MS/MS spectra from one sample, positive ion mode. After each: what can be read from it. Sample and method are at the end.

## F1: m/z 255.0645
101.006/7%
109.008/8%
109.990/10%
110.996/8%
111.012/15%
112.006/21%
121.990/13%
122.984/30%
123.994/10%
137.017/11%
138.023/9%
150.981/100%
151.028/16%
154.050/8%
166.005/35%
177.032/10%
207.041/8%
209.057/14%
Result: Mass differences fit CH2O2 to 209.057. Ranked ion formulas (unconfirmed): C9H12N4O3P+ (92% of fragment height). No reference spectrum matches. It comes off at 4.5 min.

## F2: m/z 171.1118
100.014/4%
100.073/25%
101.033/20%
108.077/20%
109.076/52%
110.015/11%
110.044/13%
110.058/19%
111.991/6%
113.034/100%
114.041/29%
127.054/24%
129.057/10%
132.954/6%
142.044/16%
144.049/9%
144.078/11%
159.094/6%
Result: Likely formula C8H14N2O2 ([M+H]+, ion C8H15N2O2+). This scan alone may not settle the call. Confidence 0.87. It comes off at 4.6 min.
Assigned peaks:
- 113.034 C4H5N2O2+ (loss of C4H10)
- 109.076 C6H9N2+ (loss of C2H6O2)
- 101.033 C3H5N2O2+ (loss of C5H10)
Structure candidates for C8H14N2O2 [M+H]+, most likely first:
- 3-methoxy-5-propan-2-yl-2,5-dihydro-1H-pyrazin-6-one, COC1=NC(C(C)C)C(=O)NC1 0.09
- 2-methyl-5-propan-2-yl-2,5-dihydropyrazine-3,6-diol, CC1N=C(O)C(C(C)C)N=C1O 0.08
- none of these 0.83

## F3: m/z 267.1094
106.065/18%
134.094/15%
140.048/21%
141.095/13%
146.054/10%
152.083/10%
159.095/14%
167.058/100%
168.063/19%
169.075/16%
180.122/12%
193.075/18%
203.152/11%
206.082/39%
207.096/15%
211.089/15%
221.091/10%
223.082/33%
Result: Small ions: 106.065 C7H8N+. No formula scored well. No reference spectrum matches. It comes off at 7.3 min.

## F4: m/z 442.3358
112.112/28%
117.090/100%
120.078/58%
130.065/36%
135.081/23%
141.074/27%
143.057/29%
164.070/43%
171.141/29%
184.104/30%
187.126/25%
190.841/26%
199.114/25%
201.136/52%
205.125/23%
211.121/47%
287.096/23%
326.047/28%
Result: Small ions: 135.081 C9H11O+, 130.065 C9H8N+, 112.112 C7H14N+. Possible markers: 130.065 (indole methylene). No formula scored well. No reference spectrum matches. It comes off at 9.9 min.

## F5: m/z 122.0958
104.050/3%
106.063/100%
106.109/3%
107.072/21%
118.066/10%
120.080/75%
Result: [M+H]+ of C8H11N; a weak lead is N,N-Dimethylaniline, CN(C)c1ccccc1 or something close to it. Confidence 0.57. It comes off at 11.2 min.
Assigned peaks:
- 106.063 C7H8N+ (loss of CH4)
Structure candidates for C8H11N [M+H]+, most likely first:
- N,N-Dimethylaniline, CN(C)c1ccccc1 0.33
- 2,4,6-Trimethylpyridine, Cc1cc(C)nc(C)c1 0.05
- none of these 0.62

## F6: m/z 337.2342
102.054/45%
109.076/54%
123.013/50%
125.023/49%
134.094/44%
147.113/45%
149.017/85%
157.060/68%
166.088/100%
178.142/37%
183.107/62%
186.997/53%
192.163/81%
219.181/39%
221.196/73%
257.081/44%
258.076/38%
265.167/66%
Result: Small ions: 109.076 C6H9N2+, 102.054 C4H8NO2+. No formula scored well. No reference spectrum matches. It comes off at 13.5 min.

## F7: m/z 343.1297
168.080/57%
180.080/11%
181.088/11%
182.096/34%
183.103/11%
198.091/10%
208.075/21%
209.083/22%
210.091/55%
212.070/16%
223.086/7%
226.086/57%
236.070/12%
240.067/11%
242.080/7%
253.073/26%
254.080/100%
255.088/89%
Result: Likely formula C18H18N2O5 ([M+H]+, ion C18H19N2O5+). Confidence 0.86. It comes off at 14.1 min.
Assigned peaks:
- 254.080 C15H12NO3+ (loss of C3H7NO2)
- 242.080 C14H12NO3+ (loss of C4H7NO2)
- 236.070 C15H10NO2+ (loss of C3H9NO3)
- 226.086 C14H12NO2+ (loss of C4H7NO3)
- 223.086 C14H11N2O+ (loss of C4H8O4)
- 212.070 C13H10NO2+ (loss of C5H9NO3)
- 210.091 C14H12NO+ (loss of C4H7NO4)
- 208.075 C14H10NO+ (loss of C4H9NO4)
- 198.091 C13H12NO+ (loss of C5H7NO4)
- 182.096 C13H12N+ (loss of C5H7NO5)
- 180.080 C13H10N+ (loss of C5H9NO5)
- 168.080 C12H10N+ (loss of C6H9NO5)

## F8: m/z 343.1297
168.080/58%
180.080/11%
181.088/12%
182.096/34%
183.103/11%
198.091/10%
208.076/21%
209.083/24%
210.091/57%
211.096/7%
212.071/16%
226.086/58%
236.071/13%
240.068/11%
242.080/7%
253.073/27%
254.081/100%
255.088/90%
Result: Likely formula C18H18N2O5 ([M+H]+, ion C18H19N2O5+). Confidence 0.86. It comes off at 14.2 min.
Assigned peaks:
- 254.081 C15H12NO3+ (loss of C3H7NO2)
- 242.080 C14H12NO3+ (loss of C4H7NO2)
- 236.071 C15H10NO2+ (loss of C3H9NO3)
- 226.086 C14H12NO2+ (loss of C4H7NO3)
- 212.071 C13H10NO2+ (loss of C5H9NO3)
- 210.091 C14H12NO+ (loss of C4H7NO4)
- 208.076 C14H10NO+ (loss of C4H9NO4)
- 198.091 C13H12NO+ (loss of C5H7NO4)
- 182.096 C13H12N+ (loss of C5H7NO5)
- 180.080 C13H10N+ (loss of C5H9NO5)
- 168.080 C12H10N+ (loss of C6H9NO5)

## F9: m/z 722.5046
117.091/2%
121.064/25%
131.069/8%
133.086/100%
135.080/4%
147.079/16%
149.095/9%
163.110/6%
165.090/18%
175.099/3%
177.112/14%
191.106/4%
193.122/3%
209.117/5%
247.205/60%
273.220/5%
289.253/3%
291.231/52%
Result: [M+NH4]+ of C37H68O12; a weak lead is CCCCCCCCCc1ccc(OCCOCCOCCOCCOCCOCCOCCOCCOCCOCCOCCO)cc1 or something close to it. Confidence 0.53. It comes off at 17.0 min.
Assigned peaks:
- 291.231 C19H31O2+
- 273.220 C19H29O+
- 247.205 C17H27O+
- 209.117 C12H17O3+
- 177.112 C8H17O4+
- 165.090 C10H13O2+
- 163.110 C11H15O+
- 149.095 C10H13O+
- 147.079 C10H11O+
- 135.080 C9H11O+
- 133.086 C6H13O3+
- 131.069 C6H11O3+
- 121.064 C8H9O+
Structure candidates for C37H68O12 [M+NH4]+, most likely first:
- CCCCCCCCCc1ccc(OCCOCCOCCOCCOCCOCCOCCOCCOCCOCCOCCO)cc1 0.39
- CCCCCCC(C)(C)c1ccc(OCCOCCOCCOCCOCCOCCOCCOCCOCCOCCOCCO)cc1 0.05
- CCC(C)CCC(CC)c1ccc(OCCOCCOCCOCCOCCOCCOCCOCCOCCOCCOCCO)cc1 0.05
- CCCCCC(C)(CC)c1ccc(OCCOCCOCCOCCOCCOCCOCCOCCOCCOCCOCCO)cc1 0.04
- none of these 0.47

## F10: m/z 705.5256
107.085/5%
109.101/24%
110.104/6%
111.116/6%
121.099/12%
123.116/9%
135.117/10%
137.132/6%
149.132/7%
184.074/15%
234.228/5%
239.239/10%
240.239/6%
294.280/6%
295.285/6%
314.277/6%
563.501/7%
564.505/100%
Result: Mass differences fit C2H8NO4P to 564.505. Small ions: 149.132 C11H17+, 137.132 C10H17+, 135.117 C10H15+, 123.116 C9H15+, 111.116 C8H15+, 109.101 C8H13+, 107.085 C8H11+. No formula scored well. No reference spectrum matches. It comes off at 18.0 min.

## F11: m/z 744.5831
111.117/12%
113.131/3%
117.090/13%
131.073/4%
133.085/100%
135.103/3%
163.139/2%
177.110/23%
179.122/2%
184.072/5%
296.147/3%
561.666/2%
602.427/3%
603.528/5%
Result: [M+NH4]+ of C38H78O12; a weak lead is CCCCCCCCCCCCCCCCOCCOCCOCCOCCOCCOCCOCCOCCOCCOCCOCCO or something close to it. Class: Organooxygen compounds. Confidence 0.52. It comes off at 22.4 min.
Assigned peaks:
- 177.110 C8H17O4+
- 133.085 C6H13O3+
- 117.090 C6H13O2+
- 111.117 C8H15+
Structure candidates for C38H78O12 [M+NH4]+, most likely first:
- CCCCCCCCCCCCCCCCOCCOCCOCCOCCOCCOCCOCCOCCOCCOCCOCCO 0.35
- none of these 0.65

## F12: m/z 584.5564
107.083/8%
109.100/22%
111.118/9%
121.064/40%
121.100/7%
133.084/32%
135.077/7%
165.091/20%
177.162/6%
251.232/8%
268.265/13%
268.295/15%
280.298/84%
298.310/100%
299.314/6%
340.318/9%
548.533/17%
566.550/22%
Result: Best ion formula, uncertain: C36H74NO4+. The call may need more than this one scan. Confidence 0.53. It comes off at 24.0 min.
Assigned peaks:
- 566.550 C36H72NO3+ (loss of H2O)
- 548.533 C36H70NO2+ (loss of 2 H2O)
- 340.318 C21H42NO2+
- 298.310 C19H40NO+
- 280.298 C19H38N+
- 177.162 C13H21+
- 165.091 C10H13O2+
- 121.100 C9H13+
- 121.064 C8H9O+
- 109.100 C8H13+

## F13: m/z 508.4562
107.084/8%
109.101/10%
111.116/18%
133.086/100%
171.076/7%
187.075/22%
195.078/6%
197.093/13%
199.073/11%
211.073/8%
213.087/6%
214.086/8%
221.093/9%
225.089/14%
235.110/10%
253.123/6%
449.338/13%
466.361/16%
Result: Small ions: 111.116 C8H15+, 109.101 C8H13+. No formula scored well. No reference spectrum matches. It comes off at 24.8 min.

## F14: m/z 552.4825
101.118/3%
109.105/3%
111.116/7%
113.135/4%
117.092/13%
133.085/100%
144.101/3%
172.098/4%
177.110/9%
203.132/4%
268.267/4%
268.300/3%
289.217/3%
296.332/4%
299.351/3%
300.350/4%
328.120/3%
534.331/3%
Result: [M+NH4]+ of C30H62O7; a weak lead is CCCCCCCCCCCCCCCCCCOCCOCCOCCOCCOCCOCCO or something close to it. Confidence 0.50. It comes off at 25.0 min.
Assigned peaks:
- 296.332 C20H42N+
- 117.092 C6H13O2+
- 111.116 C8H15+
Structure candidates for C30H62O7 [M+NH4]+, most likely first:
- CCCCCCCCCCCCCCCCCCOCCOCCOCCOCCOCCOCCO 0.40
- CCCCCCCCCCOCCOCCOCCOCCOCCOCCOCCCCCCCC 0.15
- none of these 0.45

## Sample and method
Organism listed for the study: Environmental
Instrument: Agilent 6545 LC/Q-TOF
Medium: GAM medium
Project: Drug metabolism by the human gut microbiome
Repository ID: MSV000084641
